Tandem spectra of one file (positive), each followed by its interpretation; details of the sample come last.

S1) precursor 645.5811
strong (>30%): 645.5803 [C42H77O4+ (precursor)]
medium (5-30%): 81.0703 [C6H9+] 83.0859 [C6H11+] 85.1015 [C6H13+] 95.0858 [C7H11+] 97.1014 [C7H13+] 109.1013 [C8H13+] 121.1012 [C9H13+] 123.1167 [C9H15+]
weak (<5%): 93.0702 [C7H9+] 107.0856 [C8H11+] 111.1168 [C8H15+] 135.1168 [C10H15+] 137.1324 [C10H17+]
Call: Tentative composition C42H77O4+. tR 11.2 min. Energy setting: 25.

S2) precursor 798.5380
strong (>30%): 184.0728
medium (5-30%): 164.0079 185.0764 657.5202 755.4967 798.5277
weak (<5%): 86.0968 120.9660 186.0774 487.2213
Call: Tentative composition C42H82KNO8P+. This ion alone may not settle the call. tR 11.2 min. Energy setting: 25.

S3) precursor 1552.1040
strong (>30%): 184.0729 [C5H15NO4P+] 385.2726 [C18H42O6P+] 392.2914 [C24H40O4+•]
medium (5-30%): 185.0767 307.2990 [C21H39O+] 635.5381 775.6029 776.5729
weak (<5%): 81.0702 86.0968 93.0702 95.0858 294.3150 [C20H40N+] 774.5994
Call: Tentatively the lipid PE O-40:7 (C45H78NO7P, [2M+H]+). This ion alone may not settle the call. tR 11.2 min. Energy setting: 25.

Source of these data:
Sample origin: Homo sapiens
MS platform: ABI Sciex 6600 TripleTOF
Strain: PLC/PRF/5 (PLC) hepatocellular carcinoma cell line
Material: Cultured cells
Genotype: wild type
Run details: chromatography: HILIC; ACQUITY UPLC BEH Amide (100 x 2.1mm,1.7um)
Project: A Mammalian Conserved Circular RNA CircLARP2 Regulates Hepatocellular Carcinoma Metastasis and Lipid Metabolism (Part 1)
